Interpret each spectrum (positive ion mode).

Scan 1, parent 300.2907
62.0621|7 67.0557|4 71.0856|7 [C5H11+] 81.0703|12 [C6H9+] 83.0871|5 85.1012|11 [C6H13+] 95.0858|29 [C7H11+] 97.1006|5 [C7H13+] 109.1018|15 [C8H13+ loss of C10H25NO2] 123.0801|5 [C8H11O+ loss of C10H27NO] 123.1182|4 133.1022|5 [C10H13+ loss of C8H25NO2] 137.1353|4 282.2804|100 [C18H36NO+ loss of H2O] 283.2650|88 284.2673|14 300.2917|7 [precursor]
Result: Likely Palmitoylethanolamide, CCCCCCCCCCCCCCCC(=O)NCCO or a close isomer (C18H37NO2, [M+H]+). Retention time: 340 s.
Chance of each structure for C18H37NO2 [M+H]+: Palmitoylethanolamide, CCCCCCCCCCCCCCCC(=O)NCCO (0.73); 2-aminoethyl hexadecanoate, CCCCCCCCCCCCCCCC(=O)OCCN (0.04); something else (0.23)

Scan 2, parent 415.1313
107.0862|4 109.1017|4 121.1014|4 [C9H13+] 123.1171|8 [C9H15+] 195.0223|8 [C10H8ClO2+] 209.0979|4 223.0165|7 [C11H8ClO3+ loss of C12H16O2] 249.0329|4 273.0679|3 276.9888|6 289.0627|6 [C16H14ClO3+ loss of C7H10O2] 301.0623|8 302.1067|4 303.0634|6 303.1186|6 309.1466|4 317.1326|4 327.1144|4 345.1263|100 [C20H22ClO3+ loss of C3H2O2] 346.1292|27 347.1240|38 348.1296|4 373.1197|17 374.1223|7 375.1159|4 387.1349|5 400.1101|7 415.1320|27 [precursor]
Result: Ion C23H24ClO5+, likely [M+H]+ of C23H23ClO5; structure open. Retention time: 341 s.
Chance of each structure for C23H23ClO5 [M+H]+: Rubrorotiorin, CCC(C)C=C(C)C=CC1=CC2=C(Cl)C(=O)C3(C)OC(=O)C(C(C)=O)=C3C2=CO1 (0.35); CCC(C)C=C(C)C=CC1=CC2=C(Cl)C3=C(C(C)=O)C(=O)OC3(C)C(=O)C2=CO1 (0.16); something else (0.49)

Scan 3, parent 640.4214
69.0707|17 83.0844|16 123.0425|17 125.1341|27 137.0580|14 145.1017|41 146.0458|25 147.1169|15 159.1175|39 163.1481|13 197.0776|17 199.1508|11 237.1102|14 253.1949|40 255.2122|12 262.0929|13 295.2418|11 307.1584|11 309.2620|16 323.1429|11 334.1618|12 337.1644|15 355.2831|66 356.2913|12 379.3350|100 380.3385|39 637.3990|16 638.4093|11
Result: Low-mass fragments fit 163.1481 C12H19+, 159.1175 C12H15+, 147.1169 C11H15+, 145.1017 C11H13+. Retention time: 345 s.

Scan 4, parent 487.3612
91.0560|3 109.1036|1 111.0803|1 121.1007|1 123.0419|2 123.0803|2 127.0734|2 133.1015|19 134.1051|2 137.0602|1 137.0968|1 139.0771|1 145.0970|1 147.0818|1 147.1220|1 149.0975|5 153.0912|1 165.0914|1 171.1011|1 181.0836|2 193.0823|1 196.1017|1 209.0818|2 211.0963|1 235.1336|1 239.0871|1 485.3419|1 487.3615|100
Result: Low-mass fragments fit 137.0602 C8H9O2+, 133.1015 C10H13+, 123.0803 C8H11O+, 111.0803 C7H11O+. Retention time: 345 s.

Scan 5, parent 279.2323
67.0557|38 79.0550|19 [C6H7+] 81.0708|86 [C6H9+ loss of C12H22O2] 93.0696|26 [C7H9+ loss of C11H22O2] 95.0859|100 [C7H11+ loss of C11H20O2] 97.0668|8 105.0710|16 [C8H9+ loss of C10H22O2] 107.0852|20 [C8H11+ loss of C10H20O2] 109.1017|81 [C8H13+ loss of C10H18O2] 110.1042|11 117.0699|11 [C9H9+ loss of C9H22O2] 119.0853|7 [C9H11+ loss of C9H20O2] 121.1015|18 [C9H13+ loss of C9H18O2] 123.0814|12 [C8H11O+ loss of C10H20O] 123.1170|29 [C9H15+ loss of C9H16O2] 131.0872|8 133.1023|12 [C10H13+ loss of C8H18O2] 135.1160|8 137.0932|12 137.1338|10 [C10H17+ loss of C8H14O2] 147.1185|8 149.0983|7 159.1187|8 163.1481|10 [C12H19+ loss of C6H12O2] 225.1003|20 239.1203|7 243.2138|8 277.1037|7
Result: Likely the lipid FA 18:3 (C18H30O2, [M+H]+). Retention time: 348 s.

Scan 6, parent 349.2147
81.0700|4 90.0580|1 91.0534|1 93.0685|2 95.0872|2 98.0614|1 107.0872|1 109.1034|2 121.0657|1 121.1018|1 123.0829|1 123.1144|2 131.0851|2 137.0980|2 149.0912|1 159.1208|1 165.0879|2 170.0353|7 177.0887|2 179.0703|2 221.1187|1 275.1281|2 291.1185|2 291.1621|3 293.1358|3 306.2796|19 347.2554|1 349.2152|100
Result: Low-mass fragments fit 121.1018 C9H13+, 121.0657 C8H9O+, 81.0700 C6H9+. Retention time: 350 s.

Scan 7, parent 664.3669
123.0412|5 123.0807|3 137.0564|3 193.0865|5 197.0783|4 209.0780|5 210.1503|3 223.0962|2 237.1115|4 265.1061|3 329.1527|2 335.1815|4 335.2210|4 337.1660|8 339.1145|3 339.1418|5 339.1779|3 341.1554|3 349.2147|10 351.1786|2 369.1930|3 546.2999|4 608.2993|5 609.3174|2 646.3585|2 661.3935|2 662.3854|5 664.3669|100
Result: Neutral losses: H2O to 646.3585. Low-mass fragments fit 123.0807 C8H11O+. Retention time: 350 s.

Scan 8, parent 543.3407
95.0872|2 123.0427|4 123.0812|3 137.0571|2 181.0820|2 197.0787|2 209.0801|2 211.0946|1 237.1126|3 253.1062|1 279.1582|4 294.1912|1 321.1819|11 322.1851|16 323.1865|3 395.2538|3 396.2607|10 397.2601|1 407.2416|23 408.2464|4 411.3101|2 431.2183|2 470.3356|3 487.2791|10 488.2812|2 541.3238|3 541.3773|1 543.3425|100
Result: Neutral losses: C4H8 to 487.2791. Low-mass fragments fit 123.0812 C8H11O+. Retention time: 351 s.

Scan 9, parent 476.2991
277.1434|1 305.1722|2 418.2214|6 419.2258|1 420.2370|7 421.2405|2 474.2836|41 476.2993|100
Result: Tentative composition C25H43NNaO6+. This scan alone may not settle the call. Retention time: 353 s.

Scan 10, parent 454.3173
107.0500|8 [C7H7O+] 136.0761|18 [C8H10NO+] 149.0967|42 [C10H13O+] 151.1099|11 154.0888|6 159.0804|5 [C11H11O+] 161.0602|8 [C10H9O2+] 174.0926|6 [C11H12NO+] 176.1074|44 [C11H14NO+] 177.0936|10 178.1235|35 [C11H16NO+] 179.0710|17 [C10H11O3+] 179.1247|6 192.1042|5 194.1163|5 202.0880|23 204.1016|26 [C12H14NO2+] 206.0818|100 [C11H12NO3+] 207.0853|10 220.0971|15 [C12H14NO3+] 222.1136|30 [C12H16NO3+] 224.0946|11 230.0838|15 232.0973|5 [C13H14NO3+] 248.0934|55 [C13H14NO4+] 249.0946|8 250.1080|75 251.1114|9
Result: Tentative composition C25H44NO6+. Another ion of the same compound would help confirm this. Retention time: 354 s.

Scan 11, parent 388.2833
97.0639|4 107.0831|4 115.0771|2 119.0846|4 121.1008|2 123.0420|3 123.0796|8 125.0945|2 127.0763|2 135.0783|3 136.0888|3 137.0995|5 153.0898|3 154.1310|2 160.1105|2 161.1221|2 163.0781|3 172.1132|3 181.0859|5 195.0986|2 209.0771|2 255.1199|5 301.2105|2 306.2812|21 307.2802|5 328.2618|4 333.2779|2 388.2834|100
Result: Tentative composition C22H39NNaO3+. Retention time: 354 s.

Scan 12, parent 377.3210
69.0699|8 [C5H9+] 81.0710|13 [C6H9+] 95.0859|8 [C7H11+] 107.0853|13 [C8H11+] 109.1016|8 [C8H13+] 121.1015|9 [C9H13+] 123.1180|9 [C9H15+] 143.0838|6 149.1320|8 [C11H17+] 155.0859|7 [C12H11+] 157.1016|100 [C12H13+] 158.1049|11 159.1175|38 [C12H15+] 171.1174|11 [C13H15+] 173.1330|6 [C13H17+] 183.1178|21 [C14H15+ loss of C14H26] 195.1179|9 [C15H15+ loss of C13H26] 197.1317|11 199.1498|14 209.1321|9 211.1484|16 [C16H19+ loss of C12H22] 223.1487|13 [C17H19+ loss of C11H22] 237.1659|12 249.1637|6 [C19H21+ loss of C9H20] 251.1802|22 [C19H23+ loss of C9H18] 252.1877|28 [C19H24+•] 253.1924|19 377.3215|65 [precursor]
Result: Tentative composition C28H41+. Retention time: 355 s.

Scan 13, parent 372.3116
60.0472|6 81.0706|4 83.0858|3 85.1023|4 [C6H13+] 88.0404|16 [C3H6NO2+] 95.0857|11 [C7H11+] 106.0502|100 [C3H8NO3+] 109.1008|14 [C8H13+] 121.0631|3 123.1184|4 157.1008|4 [C12H13+] 235.1486|3 249.1645|5 251.1828|4 308.2942|4 354.3026|8 355.3014|3
Result: The ion is C21H42NO4+. This scan alone may not settle the call. Retention time: 355 s.

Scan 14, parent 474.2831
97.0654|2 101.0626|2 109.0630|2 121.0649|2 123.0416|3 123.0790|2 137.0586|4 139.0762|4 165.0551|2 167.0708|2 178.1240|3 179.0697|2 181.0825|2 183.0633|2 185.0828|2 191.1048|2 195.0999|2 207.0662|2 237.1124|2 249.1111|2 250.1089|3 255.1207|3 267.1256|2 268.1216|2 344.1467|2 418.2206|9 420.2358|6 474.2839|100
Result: Neutral losses: C4H8 to 418.2206. Low-mass fragments fit 139.0762 C8H11O2+, 121.0649 C8H9O+, 97.0654 C6H9O+. Retention time: 356 s.

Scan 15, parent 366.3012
87.0451|3 91.0557|4 95.0837|4 98.0598|4 109.1007|3 119.0885|4 121.1014|6 [C9H13+] 123.0409|9 123.0799|9 [C8H11O+] 173.0961|15 [C12H13O+ loss of C10H27NO2] 174.1016|4 181.0835|4 183.0626|4 201.0909|6 209.0795|5 235.1298|4 237.1088|9 306.2801|100 [C20H36NO+ loss of C2H4O2] 307.1541|3 307.2859|14 308.2899|4
Result: The ion is C22H40NO3+. This scan alone may not settle the call. Retention time: 356 s.

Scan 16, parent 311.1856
69.0706|8 [C5H9+] 79.0548|30 [C6H7+] 81.0698|19 [C6H9+] 95.0502|8 [C6H7O+] 95.0865|14 [C7H11+] 97.0655|14 [C6H9O+] 107.0488|24 [C7H7O+] 109.0645|100 [C7H9O+] 110.0681|7 111.0771|8 121.0638|8 123.0421|10 123.0815|14 [C8H11O+ loss of C9H16O4] 125.0599|75 [C7H9O2+ loss of C10H18O3] 135.0440|29 [C8H7O2+ loss of C9H20O3] 137.0598|17 [C8H9O2+ loss of C9H18O3] 137.1297|8 153.0548|68 [C8H9O3+ loss of C9H18O2] 154.0576|14 163.0732|11 179.0636|7 181.0507|71 [C9H9O4+ loss of C8H18O] 181.0822|31 251.1321|8 253.1440|9 [C14H21O4+ loss of C3H6O] 309.1349|9 309.1674|8 311.1859|11 [precursor]
Result: Ion C17H27O5+, likely [M+H]+ of C17H26O5; structure open. Retention time: 357 s.
Chance of each structure for C17H26O5 [M+H]+: CC(C)COC(=O)C1=C(C(=O)OCC(C)C)C2(C)CCC1O2 (0.10); dibutyl 3-oxatricyclo[3.2.1.02,4]octane-6,7-dicarboxylate, CCCCOC(=O)C1C2CC(C3OC23)C1C(=O)OCCCC (0.05); something else (0.85)

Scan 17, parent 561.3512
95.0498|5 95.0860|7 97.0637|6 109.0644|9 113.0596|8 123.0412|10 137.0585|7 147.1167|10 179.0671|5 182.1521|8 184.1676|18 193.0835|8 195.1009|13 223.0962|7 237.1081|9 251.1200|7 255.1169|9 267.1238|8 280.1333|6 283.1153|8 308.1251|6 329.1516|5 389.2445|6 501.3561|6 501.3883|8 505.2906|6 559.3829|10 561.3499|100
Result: Low-mass fragments fit 113.0596 C6H9O2+, 95.0860 C7H11+, 95.0498 C6H7O+. Retention time: 358 s.

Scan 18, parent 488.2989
123.0798|1 209.0760|1 227.0698|1 348.2864|1 358.1602|1 376.1726|1 432.2361|8 [C22H35NNaO6+ loss of C4H8] 433.2403|2 434.2525|1 [C22H37NNaO6+ loss of C4H6] 447.2862|1 488.2993|100 [precursor]
Result: Tentative composition C26H43NNaO6+. This scan alone may not settle the call. Retention time: 359 s.

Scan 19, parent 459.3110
69.0703|8 [C5H9+] 93.0705|7 [C7H9+] 95.0849|12 [C7H11+] 107.0863|10 [C8H11+] 109.0650|7 [C7H9O+] 121.1016|17 [C9H13+] 125.1330|12 [C9H17+] 131.0886|10 135.1165|12 [C10H15+] 145.1012|15 [C11H13+] 147.1158|17 149.1325|93 [C11H17+] 150.1373|13 163.1488|24 [C12H19+] 165.0907|10 [C10H13O2+] 173.0970|8 [C12H13O+] 183.0613|9 191.1067|28 [C12H15O2+] 199.1493|11 [C15H19+] 207.1028|19 [C12H15O3+] 219.2108|25 [C16H27+] 227.1426|9 231.1379|14 [C15H19O2+] 245.1549|32 [C16H21O2+] 255.1199|10 315.2332|100 [C21H31O2+ loss of C7H12O3] 316.2367|24 457.3443|20
Result: Ion C28H43O5+, likely [M+H]+ of C28H42O5; structure open. Retention time: 359 s.
Chance of each structure for C28H42O5 [M+H]+: Chaxine B, CC(C)C(C)C=CC(C)C1CCC2C(=CC(=O)OC3(C)CCC(O)CC3=O)C(=O)CCC21C (0.19); something else (0.81)

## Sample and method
Listed for the study as a whole: Acremonium antarcticum, Acremonium blochii, Acremonium furcatum, Acremonium persicinum
Instrument: impact HD
Preparation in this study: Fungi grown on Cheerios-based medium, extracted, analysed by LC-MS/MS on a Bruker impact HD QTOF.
Medium: Cheerios-based medium
Method: LC-MS/MS, Bruker impact HD
Dataset: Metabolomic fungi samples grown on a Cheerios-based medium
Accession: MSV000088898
